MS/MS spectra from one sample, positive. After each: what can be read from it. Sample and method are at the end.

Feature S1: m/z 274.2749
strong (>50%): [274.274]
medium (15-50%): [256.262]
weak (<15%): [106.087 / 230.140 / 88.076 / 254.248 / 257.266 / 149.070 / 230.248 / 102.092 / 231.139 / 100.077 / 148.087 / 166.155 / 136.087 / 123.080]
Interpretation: Ion formula C16H36NO2+; adduct and structure open. tR 731 s.

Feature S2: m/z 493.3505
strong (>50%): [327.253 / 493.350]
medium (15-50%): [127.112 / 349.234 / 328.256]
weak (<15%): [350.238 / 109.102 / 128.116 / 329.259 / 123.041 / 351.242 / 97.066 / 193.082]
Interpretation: Best ion formula, uncertain: C27H50NaO6+. tR 582 s.
Fragment ions: m/z 109.102 C8H13+ | m/z 127.112 C8H15O+ | m/z 327.253 C19H35O4+ | m/z 349.234 C19H34NaO4+ | m/z 493.350 precursor

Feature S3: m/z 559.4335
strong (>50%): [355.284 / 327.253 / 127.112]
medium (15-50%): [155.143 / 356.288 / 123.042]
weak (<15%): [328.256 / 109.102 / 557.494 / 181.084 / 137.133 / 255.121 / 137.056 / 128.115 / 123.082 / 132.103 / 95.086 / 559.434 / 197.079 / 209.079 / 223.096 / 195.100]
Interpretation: Small ions: 155.143 C10H19O+, 137.133 C10H17+, 127.112 C8H15O+, 109.102 C8H13+. Tentative formulas, best first: C33H60NaO5+ (73% of fragment height). tR 609 s.

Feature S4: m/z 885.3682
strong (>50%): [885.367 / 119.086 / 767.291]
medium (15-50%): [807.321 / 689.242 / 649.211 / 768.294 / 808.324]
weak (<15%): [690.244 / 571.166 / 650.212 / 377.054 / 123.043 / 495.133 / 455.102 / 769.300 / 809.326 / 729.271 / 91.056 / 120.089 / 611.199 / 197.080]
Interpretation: [M+H]+ of C53H58O8P2; best candidate, uncertain: CC(C)(c1ccccc1)c1ccc(OP2(=O)OCC3(CO2)COP(=O)(Oc2ccc(C(C)(C)c4ccccc4)cc2C(C)(C)c2ccccc2)OC3)c(C(C)(C)c2ccccc2)c1. Estimated probability 0.55. tR 545 s.
Fragment ions: m/z 119.086 C9H11+ | m/z 455.102 C20H25O8P2+ | m/z 495.133 C23H29O8P2+ | m/z 571.166 C29H33O8P2+ | m/z 649.211 C35H39O8P2+ | m/z 689.242 C38H43O8P2+ | m/z 767.291 C44H49O8P2+ | m/z 807.321 C47H53O8P2+ loss of C6H6 | m/z 885.367 precursor
Structure candidates for C53H58O8P2 [M+H]+, most likely first: CC(C)(c1ccccc1)c1ccc(OP2(=O)OCC3(CO2)COP(=O)(Oc2ccc(C(C)(C)c4ccccc4)cc2C(C)(C)c2ccccc2)OC3)c(C(C)(C)c2ccccc2)c1 (0.55) | something else (0.45)

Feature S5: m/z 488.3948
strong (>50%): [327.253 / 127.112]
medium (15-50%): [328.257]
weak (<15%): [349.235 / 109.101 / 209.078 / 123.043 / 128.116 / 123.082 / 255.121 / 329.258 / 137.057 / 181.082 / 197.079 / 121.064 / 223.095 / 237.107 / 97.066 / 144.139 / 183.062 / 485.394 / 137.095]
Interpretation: Best ion formula, uncertain: C27H54NO6+. tR 581 s.
Fragment ions: m/z 109.101 C8H13+ | m/z 127.112 C8H15O+ | m/z 327.253 C19H35O4+

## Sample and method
Organism: Homo sapiens
Mass spectrometer: maXis
Material: milk feed
Clinical group: preterm infant
Method: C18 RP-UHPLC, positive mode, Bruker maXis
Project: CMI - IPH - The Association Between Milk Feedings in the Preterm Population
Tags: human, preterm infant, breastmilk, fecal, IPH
